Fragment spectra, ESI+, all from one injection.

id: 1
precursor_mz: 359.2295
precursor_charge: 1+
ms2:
  69.070: 37
  70.065: 56  # C4H8N+
  84.081: 28
  86.097: 898  # C5H12N+
  87.055: 50  # C3H7N2O+
  87.100: 43
  132.102: 70  # C6H14NO2+
  141.102: 140  # C7H13N2O+
  155.118: 209  # C8H15N2O+
  166.086: 40  # C9H12NO2+
  183.113: 200  # C9H15N2O2+
  200.139: 1000  # C9H18N3O2+
  201.142: 99
  211.108: 26
  228.134: 244  # C10H18N3O3+
  229.137: 26
  246.145: 32
  325.176: 38
Interpretation: Tentatively Asn-Leu-Ile, CCC(C)C(NC(=O)C(CC(C)C)NC(=O)C(N)CC(N)=O)C(=O)O or a related isomer (C16H30N4O5, [M+H]+). Likely class: Polypeptides. Confidence 0.52. RT 2.1 min.

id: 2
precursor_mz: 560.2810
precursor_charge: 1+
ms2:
  70.065: 373  # C4H8N+
  72.081: 366  # C4H10N+
  74.060: 118  # C3H8NO+
  84.045: 150  # C4H6NO+
  84.081: 254  # C5H10N+
  86.097: 1000  # C5H12N+
  102.055: 84  # C4H8NO2+
  110.071: 94  # C5H8N3+
  116.071: 131  # C5H10NO2+
  120.081: 121
  129.102: 166
  132.102: 83  # C6H14NO2+
  136.076: 92  # C8H10NO+
  157.134: 82  # C8H17N2O+
  187.144: 81  # C9H19N2O2+
  201.123: 82  # C9H17N2O3+
  215.140: 119  # C10H19N2O3+
  243.133: 79
Interpretation: Tentative composition C26H38N7O7+. Another ion of the same compound would help confirm this. Confidence 0.56. RT 2.1 min.

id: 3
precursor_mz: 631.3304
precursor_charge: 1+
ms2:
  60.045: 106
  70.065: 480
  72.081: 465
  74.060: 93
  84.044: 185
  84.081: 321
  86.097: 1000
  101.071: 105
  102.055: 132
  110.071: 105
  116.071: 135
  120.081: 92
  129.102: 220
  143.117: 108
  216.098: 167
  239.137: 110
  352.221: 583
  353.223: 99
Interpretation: Small ions: 116.071 C5H10NO2+, 102.055 C4H8NO2+, 101.071 C4H9N2O+, 86.097 C5H12N+, 84.081 C5H10N+, 84.044 C4H6NO+, 74.060 C3H8NO+, 72.081 C4H10N+, 70.065 C4H8N+, 60.045 C2H6NO+. RT 2.1 min.

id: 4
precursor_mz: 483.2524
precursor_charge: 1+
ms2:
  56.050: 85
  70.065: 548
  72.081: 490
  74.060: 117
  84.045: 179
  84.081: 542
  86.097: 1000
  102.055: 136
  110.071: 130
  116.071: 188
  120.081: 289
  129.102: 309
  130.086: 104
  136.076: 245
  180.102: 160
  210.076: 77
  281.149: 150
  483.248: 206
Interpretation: Tentative formulas, best first: C24H39N2O6S+ 0.10. Small ions: 116.071 C5H10NO2+, 102.055 C4H8NO2+, 86.097 C5H12N+, 84.081 C5H10N+, 84.045 C4H6NO+, 74.060 C3H8NO+, 72.081 C4H10N+, 70.065 C4H8N+, 56.050 C3H6N+. RT 2.1 min.

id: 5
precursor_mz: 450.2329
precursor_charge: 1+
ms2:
  70.065: 317  # C4H8N+
  72.081: 434  # C4H10N+
  84.045: 77  # C4H6NO+
  84.081: 191  # C5H10N+
  86.097: 1000  # C5H12N+
  102.055: 64  # C4H8NO2+
  104.053: 51
  110.071: 59  # C5H8N3+
  116.071: 127  # C5H10NO2+
  120.081: 266
  129.102: 146
  136.076: 121  # C8H10NO+
  143.118: 83  # C7H15N2O+
  166.086: 67  # C9H12NO2+
  171.113: 52  # C8H15N2O2+
  183.113: 65  # C9H15N2O2+
  187.071: 66  # C7H11N2O4+
  228.135: 67  # C10H18N3O3+
Interpretation: Tentative composition C21H32N5O6+. A better scan would help confirm this. Confidence 0.89. RT 2.1 min.

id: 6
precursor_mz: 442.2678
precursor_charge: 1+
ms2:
  70.065: 906  # C4H8N+
  72.081: 740  # C4H10N+
  84.045: 129  # C4H6NO+
  84.081: 323  # C5H10N+
  86.097: 1000  # C5H12N+
  110.071: 119  # C5H8N3+
  116.071: 398  # C5H10NO2+
  120.081: 182
  127.087: 120  # C6H11N2O+
  129.102: 202
  155.082: 130  # C7H11N2O2+
  183.113: 126  # C9H15N2O2+
  186.124: 170  # C8H16N3O2+
  200.139: 724  # C9H18N3O2+
  215.139: 328  # C10H19N2O3+
  228.134: 530  # C10H18N3O3+
  229.155: 574  # C11H21N2O3+
  327.203: 234  # C15H27N4O4+
Interpretation: Likely formula C20H35N5O6 ([M+H]+, ion C20H36N5O6+). Likely class: Carboxylic acids and derivatives. Confidence 0.89. RT 2.1 min.
Ranked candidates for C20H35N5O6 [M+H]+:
CCC(C)C(NC(=O)C(N)CC(N)=O)C(=O)NC(C(=O)N1CCCC1C(=O)O)C(C)C (in silico) (10%)
CC(C)CC(NC(=O)C(N)CC(N)=O)C(=O)NC(C(=O)N1CCCC1C(=O)O)C(C)C (in silico) (3%)
other (87%)

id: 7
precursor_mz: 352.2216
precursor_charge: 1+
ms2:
  70.065: 74  # C4H8N+
  72.081: 93  # C4H10N+
  84.081: 80  # C5H10N+
  86.097: 162  # C5H12N+
  87.055: 19  # C3H7N2O+
  116.071: 28  # C5H10NO2+
  120.081: 63
  129.102: 40
  136.076: 25  # C8H10NO+
  140.068: 68  # C5H11NNaO2+
  150.053: 62  # C6H9NNaO2+
  154.084: 152  # C6H13NNaO2+
  159.113: 124  # C7H15N2O2+
  166.086: 30  # C9H12NO2+
  187.108: 40  # C8H15N2O3+
  239.137: 445  # C10H20N2NaO3+
  240.140: 52
  352.221: 1000  # C16H31N3NaO4+ (precursor)
Interpretation: Likely formula C16H31N3O4 ([M+Na]+, ion C16H31N3NaO4+). Confidence 0.74. RT 2.1 min.
Ranked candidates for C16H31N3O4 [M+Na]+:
Val-Val-Ile, CCC(C)C(NC(=O)C(NC(=O)C(N)C(C)C)C(C)C)C(=O)O (10%)
Val-Val-Leu, CC(C)CC(NC(=O)C(NC(=O)C(N)C(C)C)C(C)C)C(=O)O (3%)
other (87%)

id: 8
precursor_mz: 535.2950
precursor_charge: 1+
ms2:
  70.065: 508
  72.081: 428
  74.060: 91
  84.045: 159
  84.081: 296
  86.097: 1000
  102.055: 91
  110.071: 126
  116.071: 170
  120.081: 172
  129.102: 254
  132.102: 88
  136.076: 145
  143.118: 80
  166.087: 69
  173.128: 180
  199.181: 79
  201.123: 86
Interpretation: Small ions: 116.071 C5H10NO2+, 102.055 C4H8NO2+, 86.097 C5H12N+, 84.081 C5H10N+, 84.045 C4H6NO+, 74.060 C3H8NO+, 72.081 C4H10N+, 70.065 C4H8N+. RT 2.1 min.

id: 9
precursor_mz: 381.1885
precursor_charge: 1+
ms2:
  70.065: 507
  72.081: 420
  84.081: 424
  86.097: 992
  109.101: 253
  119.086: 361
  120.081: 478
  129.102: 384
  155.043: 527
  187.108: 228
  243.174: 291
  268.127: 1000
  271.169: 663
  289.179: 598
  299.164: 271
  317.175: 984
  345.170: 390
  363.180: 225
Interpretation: Precursor loses H2O to 363.180, 2 H2O to 345.170, CH2O2 + H2O to 317.175. Small ions: 119.086 C9H11+, 109.101 C8H13+, 86.097 C5H12N+, 84.081 C5H10N+, 72.081 C4H10N+, 70.065 C4H8N+. RT 2.2 min.

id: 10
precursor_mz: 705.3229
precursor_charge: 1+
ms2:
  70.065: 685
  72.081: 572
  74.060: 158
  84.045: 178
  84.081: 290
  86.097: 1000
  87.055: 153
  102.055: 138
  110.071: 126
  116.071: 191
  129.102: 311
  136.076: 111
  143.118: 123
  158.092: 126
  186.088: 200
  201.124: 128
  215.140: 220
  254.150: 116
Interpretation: Small ions: 116.071 C5H10NO2+, 102.055 C4H8NO2+, 87.055 C3H7N2O+, 86.097 C5H12N+, 84.081 C5H10N+, 84.045 C4H6NO+, 74.060 C3H8NO+, 72.081 C4H10N+, 70.065 C4H8N+. RT 2.1 min.

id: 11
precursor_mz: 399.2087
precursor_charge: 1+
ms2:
  60.045: 149  # C2H6NO+
  70.065: 797  # C4H8N+
  72.081: 405  # C4H10N+
  74.060: 96  # C3H8NO+
  84.045: 139  # C4H6NO+
  84.081: 405  # C5H10N+
  86.097: 1000  # C5H12N+
  101.071: 133  # C4H9N2O+
  110.071: 193
  116.071: 205  # C5H10NO2+
  120.081: 402
  129.102: 240
  136.076: 76  # C8H10NO+
  143.118: 88  # C7H15N2O+
  169.097: 94  # C8H13N2O2+
  215.139: 169
  229.155: 182
  399.206: 251
Interpretation: Likely formula C17H32N2O7 ([M+Na]+, ion C17H32N2NaO7+). Another ion of the same compound would help confirm this. Confidence 0.82. RT 2.0 min.

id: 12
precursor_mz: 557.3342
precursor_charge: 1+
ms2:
  70.065: 901  # C4H8N+
  72.081: 302  # C4H10N+
  84.044: 89  # C4H6NO+
  84.081: 234  # C5H10N+
  86.097: 559  # C5H12N+
  102.055: 82  # C4H8NO2+
  110.072: 74  # C5H8N3+
  116.071: 117  # C5H10NO2+
  120.081: 67
  129.102: 172
  133.061: 85  # C4H9N2O3+
  136.076: 94  # C8H10NO+
  169.134: 84  # C9H17N2O+
  187.144: 317  # C9H19N2O2+
  213.087: 116  # C9H13N2O4+
  215.139: 246  # C10H19N2O3+
  230.114: 1000  # C9H16N3O4+
  231.117: 103
Interpretation: Tentative composition C30H45N4O6+. A better scan would help confirm this. Confidence 0.68. RT 2.1 min.
Ranked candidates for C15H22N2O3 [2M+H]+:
H-Leu-Phe-OH, CC(C)CC(N)C(=O)NC(Cc1ccccc1)C(=O)O (22%)
H-Phe-Leu-OH, CC(C)CC(NC(=O)C(N)Cc1ccccc1)C(=O)O (8%)
H-Ile-Phe, CCC(C)C(N)C(=O)NC(Cc1ccccc1)C(=O)O (5%)
Phenylalanylisoleucine, CCC(C)C(NC(=O)C(N)Cc1ccccc1)C(=O)O (4%)
other (61%)

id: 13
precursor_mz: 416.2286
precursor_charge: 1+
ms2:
  70.065: 354  # C4H8N+
  72.081: 477  # C4H10N+
  84.081: 243  # C5H10N+
  86.097: 1000  # C5H12N+
  110.071: 104  # C5H8N3+
  116.071: 214  # C5H10NO2+
  120.081: 139
  129.102: 153
  132.102: 93  # C6H14NO2+
  143.118: 83  # C7H15N2O+
  171.149: 99  # C9H19N2O+
  173.129: 109  # C8H17N2O2+
  201.123: 101  # C9H17N2O3+
  271.169: 90  # C18H23O2+
  317.175: 167
  345.170: 152  # C21H21N4O+ (loss of H9NO3)
  363.181: 139  # C21H23N4O2+ (loss of 2 H2O + NH3)
  381.191: 228  # C21H25N4O3+ (loss of H2O + NH3)
Interpretation: Likely formula C21H29N5O4 ([M+H]+, ion C21H30N5O4+). A better scan would help confirm this. Confidence 0.82. RT 2.2 min.

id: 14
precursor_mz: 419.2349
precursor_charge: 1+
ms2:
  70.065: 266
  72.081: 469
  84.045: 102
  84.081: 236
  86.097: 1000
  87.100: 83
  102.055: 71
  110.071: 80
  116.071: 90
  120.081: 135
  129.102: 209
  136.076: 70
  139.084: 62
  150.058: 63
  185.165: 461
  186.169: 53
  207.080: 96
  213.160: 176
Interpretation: Tentative formulas, best first: C23H35N2O3S+ 0.08. Small ions: 116.071 C5H10NO2+, 102.055 C4H8NO2+, 86.097 C5H12N+, 84.081 C5H10N+, 84.045 C4H6NO+, 72.081 C4H10N+, 70.065 C4H8N+. RT 2.1 min.

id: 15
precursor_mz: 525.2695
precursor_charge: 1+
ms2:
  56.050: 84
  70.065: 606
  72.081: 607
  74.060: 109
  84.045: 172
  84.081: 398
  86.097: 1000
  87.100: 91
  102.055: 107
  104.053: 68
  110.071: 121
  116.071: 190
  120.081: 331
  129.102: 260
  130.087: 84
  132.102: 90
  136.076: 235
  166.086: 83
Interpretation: Small ions: 116.071 C5H10NO2+, 102.055 C4H8NO2+, 86.097 C5H12N+, 84.081 C5H10N+, 84.045 C4H6NO+, 74.060 C3H8NO+, 72.081 C4H10N+, 70.065 C4H8N+, 56.050 C3H6N+. RT 2.1 min.

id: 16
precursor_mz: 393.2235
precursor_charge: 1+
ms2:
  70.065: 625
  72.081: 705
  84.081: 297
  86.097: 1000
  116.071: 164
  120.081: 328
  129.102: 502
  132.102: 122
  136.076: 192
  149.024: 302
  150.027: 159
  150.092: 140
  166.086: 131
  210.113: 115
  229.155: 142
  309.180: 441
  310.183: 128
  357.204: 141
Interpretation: Tentative formulas, best first: C17H33N2O8+ 0.55. The first would be C17H32N2O8 as [M+H]+. Assuming C17H33N2O8+: assigned ions: 357.204 C17H29N2O6+, 309.180 C16H25N2O4+, 229.155 C11H21N2O3+, 210.113 C11H16NO3+, 166.086 C9H12NO2+, 150.092 C9H12NO+, 149.024 C8H5O3+, 136.076 C8H10NO+, 132.102 C6H14NO2+, 116.071 C5H10NO2+, 86.097 C5H12N+, 84.081 C5H10N+, 72.081 C4H10N+, 70.065 C4H8N+. Precursor loses 2 H2O to 357.204. RT 2.2 min.

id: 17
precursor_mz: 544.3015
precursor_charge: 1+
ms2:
  70.065: 843  # C4H8N+
  72.081: 493  # C4H10N+
  74.060: 187  # C3H8NO+
  84.045: 163  # C4H6NO+
  84.081: 247  # C5H10N+
  86.097: 1000  # C5H12N+
  110.071: 101  # C5H8N3+
  116.071: 137  # C5H10NO2+
  120.081: 110
  129.102: 205
  136.076: 103  # C8H10NO+
  173.129: 132  # C8H17N2O2+
  187.108: 192  # C8H15N2O3+
  200.140: 336  # C9H18N3O2+
  201.123: 122  # C9H17N2O3+
  203.103: 193  # C8H15N2O4+
  228.134: 213  # C10H18N3O3+
  229.155: 592  # C11H21N2O3+
Interpretation: Tentative composition C24H42N5O9+. A better scan would help confirm this. Confidence 0.65. RT 2.2 min.

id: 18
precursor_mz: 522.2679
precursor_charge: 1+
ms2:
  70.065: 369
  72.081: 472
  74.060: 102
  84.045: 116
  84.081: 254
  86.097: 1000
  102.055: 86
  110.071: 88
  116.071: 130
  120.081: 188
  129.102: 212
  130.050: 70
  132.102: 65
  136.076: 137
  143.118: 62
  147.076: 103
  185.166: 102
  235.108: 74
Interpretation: Small ions: 130.050 C5H8NO3+, 116.071 C5H10NO2+, 102.055 C4H8NO2+, 86.097 C5H12N+, 84.081 C5H10N+, 84.045 C4H6NO+, 74.060 C3H8NO+, 72.081 C4H10N+, 70.065 C4H8N+. RT 2.1 min.

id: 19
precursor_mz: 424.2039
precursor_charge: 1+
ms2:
  70.065: 458  # C4H8N+
  72.081: 558  # C4H10N+
  74.060: 91  # C3H8NO+
  84.045: 160  # C4H6NO+
  84.081: 322  # C5H10N+
  86.097: 1000  # C5H12N+
  102.055: 118  # C4H8NO2+
  110.071: 143  # C5H8N3+
  116.071: 156  # C5H10NO2+
  120.081: 359
  129.102: 261
  132.102: 114  # C6H14NO2+
  136.076: 869  # C8H10NO+
  148.112: 101  # C10H14N+
  166.086: 214  # C9H12NO2+
  167.082: 139  # C8H11N2O2+
  265.118: 149  # C13H17N2O4+
  310.173: 275
Interpretation: Tentatively Tyr-Ile-Glu, CCC(C)C(NC(=O)C(N)Cc1ccc(O)cc1)C(=O)NC(CCC(=O)O)C(=O)O or a related isomer (C20H29N3O7, [M+H]+). Confidence 0.51. RT 2.1 min.

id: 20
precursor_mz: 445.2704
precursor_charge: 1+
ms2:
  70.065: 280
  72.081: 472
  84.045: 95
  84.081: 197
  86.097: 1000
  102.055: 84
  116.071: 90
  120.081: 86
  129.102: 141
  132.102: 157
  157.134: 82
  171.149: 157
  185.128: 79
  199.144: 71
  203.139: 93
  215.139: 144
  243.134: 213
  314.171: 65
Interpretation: Tentative formulas, best first: C25H37N2O5+ 0.18. Small ions: 116.071 C5H10NO2+, 102.055 C4H8NO2+, 86.097 C5H12N+, 84.081 C5H10N+, 84.045 C4H6NO+, 72.081 C4H10N+, 70.065 C4H8N+. RT 2.1 min.

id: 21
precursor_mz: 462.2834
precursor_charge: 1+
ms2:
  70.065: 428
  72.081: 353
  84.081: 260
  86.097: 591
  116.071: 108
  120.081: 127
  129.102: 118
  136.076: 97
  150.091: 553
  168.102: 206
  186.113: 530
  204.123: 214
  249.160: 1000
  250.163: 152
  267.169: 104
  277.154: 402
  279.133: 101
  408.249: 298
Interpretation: Small ions: 116.071 C5H10NO2+, 86.097 C5H12N+, 84.081 C5H10N+, 72.081 C4H10N+, 70.065 C4H8N+. RT 2.2 min.

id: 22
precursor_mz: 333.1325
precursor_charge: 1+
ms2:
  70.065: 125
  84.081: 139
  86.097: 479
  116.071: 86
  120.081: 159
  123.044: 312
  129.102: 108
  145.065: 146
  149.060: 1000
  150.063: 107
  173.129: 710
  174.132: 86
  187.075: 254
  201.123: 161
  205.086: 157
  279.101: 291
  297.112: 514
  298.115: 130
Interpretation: Precursor loses 2 H2O to 297.112, 3 H2O to 279.101, C6H10O4 to 187.075. Small ions: 116.071 C5H10NO2+, 86.097 C5H12N+, 84.081 C5H10N+, 70.065 C4H8N+. RT 2.2 min.

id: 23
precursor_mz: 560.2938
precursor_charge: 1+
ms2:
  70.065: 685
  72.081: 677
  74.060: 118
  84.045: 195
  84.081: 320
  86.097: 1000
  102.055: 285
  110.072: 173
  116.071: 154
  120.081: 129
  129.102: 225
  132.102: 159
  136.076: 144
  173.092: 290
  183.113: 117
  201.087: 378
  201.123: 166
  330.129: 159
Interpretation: Small ions: 116.071 C5H10NO2+, 102.055 C4H8NO2+, 86.097 C5H12N+, 84.081 C5H10N+, 84.045 C4H6NO+, 74.060 C3H8NO+, 72.081 C4H10N+, 70.065 C4H8N+. RT 2.0 min.

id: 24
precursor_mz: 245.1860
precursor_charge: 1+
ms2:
  70.066: 40
  72.081: 124  # C4H10N+
  84.081: 86  # C5H10N+
  86.097: 1000  # C5H12N+
  87.100: 58
  119.086: 42  # C9H11+
  121.101: 598  # C9H13+
  122.104: 69
  132.102: 176  # C6H14NO2+
  147.117: 42  # C11H15+ (loss of CH10N2O3)
  149.097: 40
  163.112: 152  # C11H15O+ (loss of CH10N2O2)
  181.122: 110  # C11H17O2+ (loss of CH8N2O)
  191.107: 142
  193.123: 65
  209.117: 60
  227.128: 103
  245.186: 45  # C12H25N2O3+ (precursor)
Interpretation: Tentatively Leucylleucine, CC(C)CC(N)C(=O)NC(CC(C)C)C(=O)O or a related isomer (C12H24N2O3, [M+H]+). Likely class: Carboxylic acids and derivatives. Confidence 0.60. RT 2.2 min.
Ranked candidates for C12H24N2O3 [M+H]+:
Leucylleucine, CC(C)CC(N)C(=O)NC(CC(C)C)C(=O)O (5%)
Isoleucylisoleucine, CCC(C)C(N)C(=O)NC(C(=O)O)C(C)CC (5%)
H-Leu-Ile-OH, CCC(C)C(NC(=O)C(N)CC(C)C)C(=O)O (3%)
other (87%)

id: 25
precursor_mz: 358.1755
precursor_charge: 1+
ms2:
  70.065: 358  # C4H8N+
  72.081: 229  # C4H10N+
  84.045: 93  # C4H6NO+
  84.081: 324  # C5H10N+
  86.097: 1000  # C5H12N+
  110.072: 67  # C5H8N3+
  116.071: 158  # C5H10NO2+
  120.081: 136
  129.102: 211
  130.086: 61  # C6H12NO2+
  132.102: 113  # C6H14NO2+
  136.076: 60  # C8H10NO+
  143.118: 67  # C7H15N2O+
  156.081: 112  # C11H10N+
  188.068: 216  # C9H11NNaO2+
  200.140: 145
  211.106: 249  # C8H16N2NaO3+
  358.174: 526  # C17H25N3NaO4+ (precursor)
Interpretation: Tentative composition C17H25N3NaO4+. Confidence 0.64. RT 2.1 min.

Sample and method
Species: Mus musculus
MS platform: QExactive
Study design: Male DBA/2J mice were treated chronically with paroxetine, an SSRI antidepressant, or vehicle for two weeks. Fecal pellets were collected after 1 and 2 weeks to test how the drug changes the fecal metabolome, especially bile acids.
Strain: DBA/2J
Time: 1 week
Material: feces
Dataset: Mouse Paroxetine administration
